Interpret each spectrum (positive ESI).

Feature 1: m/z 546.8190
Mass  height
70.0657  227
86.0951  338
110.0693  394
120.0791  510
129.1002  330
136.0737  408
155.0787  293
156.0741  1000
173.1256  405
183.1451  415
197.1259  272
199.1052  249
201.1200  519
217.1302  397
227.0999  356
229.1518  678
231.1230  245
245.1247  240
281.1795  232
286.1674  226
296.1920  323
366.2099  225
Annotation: Small ions: 86.0951 C5H12N+, 70.0657 C4H8N+. Elutes at 4.8 min.

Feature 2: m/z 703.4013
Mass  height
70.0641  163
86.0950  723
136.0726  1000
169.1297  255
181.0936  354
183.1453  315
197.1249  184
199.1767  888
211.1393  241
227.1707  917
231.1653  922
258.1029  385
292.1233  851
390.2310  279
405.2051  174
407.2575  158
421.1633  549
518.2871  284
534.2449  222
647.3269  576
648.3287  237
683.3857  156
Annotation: Small ions: 86.0950 C5H12N+, 70.0641 C4H8N+. Elutes at 5.0 min.

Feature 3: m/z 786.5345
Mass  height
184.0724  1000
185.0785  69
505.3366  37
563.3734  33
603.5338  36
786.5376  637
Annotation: Best ion formula, uncertain: C44H78NNaO7P+. Another ion of the same compound would help confirm this. Estimated probability 0.77. Elutes at 10.1 min.

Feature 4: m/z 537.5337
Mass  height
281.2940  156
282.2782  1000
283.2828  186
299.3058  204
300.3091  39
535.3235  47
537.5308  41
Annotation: [M+H]+ of C34H68N2O2; a weak lead is N-[2-(hexadecanoylamino)ethyl]hexadecanamide, CCCCCCCCCCCCCCCC(=O)NCCNC(=O)CCCCCCCCCCCCCCC or something close to it. Likely class: Fatty Acyls. Estimated probability 0.68. Elutes at 12.0 min.
Peaks:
281.2940: C18H37N2+
282.2782: C18H36NO+
299.3058: C18H39N2O+
537.5308: C34H69N2O2+ (precursor)
Structure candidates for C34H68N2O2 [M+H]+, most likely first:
N-[2-(hexadecanoylamino)ethyl]hexadecanamide, CCCCCCCCCCCCCCCC(=O)NCCNC(=O)CCCCCCCCCCCCCCC, p=0.68
something else, p=0.32

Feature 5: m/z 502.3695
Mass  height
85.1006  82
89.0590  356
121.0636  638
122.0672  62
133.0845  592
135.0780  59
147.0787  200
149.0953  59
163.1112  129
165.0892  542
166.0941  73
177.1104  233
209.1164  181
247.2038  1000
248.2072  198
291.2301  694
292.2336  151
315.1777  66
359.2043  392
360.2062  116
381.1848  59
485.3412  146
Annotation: [M+NH4]+ of C27H48O7; a weak lead is CCCCCCCCCc1ccc(OCCOCCOCCOCCOCCOCCO)cc1 or something close to it. Estimated probability 0.51. Elutes at 7.7 min.
Peaks:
85.1006: C6H13+
121.0636: C8H9O+
149.0953: C10H13O+
163.1112: C11H15O+
209.1164: C12H17O3+
247.2038: C17H27O+
315.1777: C16H27O6+
359.2043: C18H31O7+
Structure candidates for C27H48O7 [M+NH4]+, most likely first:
CCCCCCCCCc1ccc(OCCOCCOCCOCCOCCOCCO)cc1, p=0.37
CCCCCCC(C)(C)c1ccc(OCCOCCOCCOCCOCCOCCO)cc1, p=0.29
CCC(C)CCC(CC)c1ccc(OCCOCCOCCOCCOCCOCCO)cc1, p=0.04
something else, p=0.30

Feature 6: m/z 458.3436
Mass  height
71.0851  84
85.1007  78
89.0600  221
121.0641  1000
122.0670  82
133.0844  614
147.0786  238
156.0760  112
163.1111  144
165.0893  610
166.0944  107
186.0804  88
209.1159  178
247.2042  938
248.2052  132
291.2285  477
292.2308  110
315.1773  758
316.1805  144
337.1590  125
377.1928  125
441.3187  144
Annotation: Neutral losses: NH3 to 441.3187. Small ions: 89.0600 C4H9O2+, 85.1007 C6H13+, 71.0851 C5H11+. Elutes at 7.6 min.

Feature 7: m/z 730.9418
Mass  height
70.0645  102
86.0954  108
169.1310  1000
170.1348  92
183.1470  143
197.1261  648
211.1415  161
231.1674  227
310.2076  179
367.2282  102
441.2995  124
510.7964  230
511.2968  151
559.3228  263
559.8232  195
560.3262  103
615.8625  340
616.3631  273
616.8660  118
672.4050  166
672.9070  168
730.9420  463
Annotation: Small ions: 86.0954 C5H12N+, 70.0645 C4H8N+. Elutes at 4.8 min.

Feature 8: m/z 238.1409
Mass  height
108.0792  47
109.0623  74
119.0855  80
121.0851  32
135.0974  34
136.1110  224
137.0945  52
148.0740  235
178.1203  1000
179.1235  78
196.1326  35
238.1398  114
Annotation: Neutral losses: C2H4O2 to 178.1203. Elutes at 5.5 min.

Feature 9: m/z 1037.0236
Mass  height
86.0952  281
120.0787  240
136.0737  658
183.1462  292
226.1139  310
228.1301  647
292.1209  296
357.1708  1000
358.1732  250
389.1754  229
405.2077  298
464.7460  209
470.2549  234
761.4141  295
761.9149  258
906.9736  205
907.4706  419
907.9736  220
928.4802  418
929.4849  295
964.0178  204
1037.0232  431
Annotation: Small ions: 86.0952 C5H12N+. Elutes at 5.0 min.

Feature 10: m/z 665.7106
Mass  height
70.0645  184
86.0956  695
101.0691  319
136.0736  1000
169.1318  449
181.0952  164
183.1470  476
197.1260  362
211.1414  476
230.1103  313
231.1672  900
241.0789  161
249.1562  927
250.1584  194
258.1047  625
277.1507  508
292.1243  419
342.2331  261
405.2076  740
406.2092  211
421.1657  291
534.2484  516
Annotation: Small ions: 86.0956 C5H12N+, 70.0645 C4H8N+. Elutes at 4.9 min.

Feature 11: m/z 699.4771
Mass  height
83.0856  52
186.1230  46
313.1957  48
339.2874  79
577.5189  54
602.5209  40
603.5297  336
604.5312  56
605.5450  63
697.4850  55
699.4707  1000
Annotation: Best ion formula, uncertain: C39H70O8P+. What was isolated is the M+2 isotope of that ion. Elutes at 9.5 min.

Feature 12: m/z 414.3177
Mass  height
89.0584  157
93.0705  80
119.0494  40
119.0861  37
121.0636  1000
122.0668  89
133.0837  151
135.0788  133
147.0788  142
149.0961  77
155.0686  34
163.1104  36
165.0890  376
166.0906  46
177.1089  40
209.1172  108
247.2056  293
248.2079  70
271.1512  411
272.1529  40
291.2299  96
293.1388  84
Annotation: Best ion formula, uncertain: C23H44NO5+. This scan alone may not settle the call. Estimated probability 0.71. Elutes at 7.7 min.
Peaks:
93.0705: C7H9+
119.0494: C8H7O+
121.0636: C8H9O+
135.0788: C9H11O+
147.0788: C10H11O+
149.0961: C10H13O+
209.1172: C12H17O3+
271.1512: C14H23O5+
Structure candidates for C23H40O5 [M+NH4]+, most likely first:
CCCCCCC(C)(C)c1ccc(OCCOCCOCCOCCO)cc1, p=0.25
something else, p=0.75

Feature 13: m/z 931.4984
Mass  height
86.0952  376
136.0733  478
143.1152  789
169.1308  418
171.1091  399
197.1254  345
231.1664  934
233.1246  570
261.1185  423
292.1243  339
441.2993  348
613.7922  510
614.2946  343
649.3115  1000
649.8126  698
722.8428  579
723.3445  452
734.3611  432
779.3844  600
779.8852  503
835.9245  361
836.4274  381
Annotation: Small ions: 86.0952 C5H12N+. Elutes at 5.3 min.

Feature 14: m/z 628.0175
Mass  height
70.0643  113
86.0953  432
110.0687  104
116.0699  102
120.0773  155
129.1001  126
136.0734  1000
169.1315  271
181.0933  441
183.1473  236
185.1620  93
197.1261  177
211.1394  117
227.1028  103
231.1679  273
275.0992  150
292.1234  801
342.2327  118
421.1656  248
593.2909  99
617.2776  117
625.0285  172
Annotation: Small ions: 116.0699 C5H10NO2+, 86.0953 C5H12N+, 70.0643 C4H8N+. Elutes at 4.9 min.

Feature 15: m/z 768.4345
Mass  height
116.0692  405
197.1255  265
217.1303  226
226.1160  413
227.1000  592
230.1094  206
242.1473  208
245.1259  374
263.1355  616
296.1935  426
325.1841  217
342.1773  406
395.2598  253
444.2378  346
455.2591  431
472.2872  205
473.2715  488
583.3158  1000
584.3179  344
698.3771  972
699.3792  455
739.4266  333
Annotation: Small ions: 116.0692 C5H10NO2+. Elutes at 4.8 min.

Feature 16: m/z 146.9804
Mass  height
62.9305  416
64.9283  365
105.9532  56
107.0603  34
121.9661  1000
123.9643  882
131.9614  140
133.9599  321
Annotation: Likely inorganic or metal-containing ion. Estimated probability 0.80. Elutes at 13.1 min.

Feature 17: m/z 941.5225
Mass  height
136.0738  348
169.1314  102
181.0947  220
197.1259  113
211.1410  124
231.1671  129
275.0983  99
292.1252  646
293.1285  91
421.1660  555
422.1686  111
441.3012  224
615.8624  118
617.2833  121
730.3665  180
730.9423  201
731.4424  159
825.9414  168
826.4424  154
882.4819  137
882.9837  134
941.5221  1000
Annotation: Unassigned. Elutes at 4.9 min.

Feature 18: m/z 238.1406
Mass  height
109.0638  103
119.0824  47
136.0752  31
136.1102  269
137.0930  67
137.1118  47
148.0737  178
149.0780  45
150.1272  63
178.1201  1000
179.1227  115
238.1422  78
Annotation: Neutral losses: C2H4O2 to 178.1201. Elutes at 5.4 min.

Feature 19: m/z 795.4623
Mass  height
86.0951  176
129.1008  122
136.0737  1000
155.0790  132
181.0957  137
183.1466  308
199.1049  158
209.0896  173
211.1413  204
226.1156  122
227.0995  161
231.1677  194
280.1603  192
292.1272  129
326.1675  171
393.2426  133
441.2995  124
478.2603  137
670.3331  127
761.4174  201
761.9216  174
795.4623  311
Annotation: Small ions: 86.0951 C5H12N+. Elutes at 4.9 min.

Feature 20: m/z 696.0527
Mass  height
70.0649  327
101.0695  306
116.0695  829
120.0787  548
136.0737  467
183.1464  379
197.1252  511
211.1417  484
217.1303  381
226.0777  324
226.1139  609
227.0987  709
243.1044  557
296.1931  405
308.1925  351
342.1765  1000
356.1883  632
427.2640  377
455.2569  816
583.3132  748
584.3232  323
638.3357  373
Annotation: Small ions: 116.0695 C5H10NO2+, 101.0695 C4H9N2O+, 70.0649 C4H8N+. Elutes at 4.9 min.

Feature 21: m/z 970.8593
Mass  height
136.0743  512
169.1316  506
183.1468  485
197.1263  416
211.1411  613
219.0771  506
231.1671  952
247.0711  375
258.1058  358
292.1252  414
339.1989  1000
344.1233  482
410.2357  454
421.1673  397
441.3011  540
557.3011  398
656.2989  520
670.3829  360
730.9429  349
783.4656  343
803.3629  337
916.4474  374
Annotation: Unassigned. Elutes at 5.6 min.

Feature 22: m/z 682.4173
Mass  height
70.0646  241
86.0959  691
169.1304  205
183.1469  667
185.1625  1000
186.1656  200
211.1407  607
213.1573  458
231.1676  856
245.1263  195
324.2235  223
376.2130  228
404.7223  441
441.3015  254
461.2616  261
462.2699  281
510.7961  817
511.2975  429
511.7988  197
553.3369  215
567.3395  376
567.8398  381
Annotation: Small ions: 86.0959 C5H12N+, 70.0646 C4H8N+. Elutes at 4.8 min.

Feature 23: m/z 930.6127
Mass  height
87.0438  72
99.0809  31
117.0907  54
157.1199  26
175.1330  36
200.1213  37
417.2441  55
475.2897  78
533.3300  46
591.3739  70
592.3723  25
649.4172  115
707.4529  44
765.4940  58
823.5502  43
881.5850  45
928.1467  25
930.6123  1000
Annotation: Small ions: 99.0809 C6H11O+, 87.0438 C4H7O2+. Elutes at 11.3 min.

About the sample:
Source given for the study: food metagenome
Mass spectrometer: maXis
Method: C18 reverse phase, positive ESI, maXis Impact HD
Material: food
Extract: ethanol-water
Title: GFOP - Food - Plate1-26;28
Tags: Food, Global FoodOmics, GFOP, Beverage
Repository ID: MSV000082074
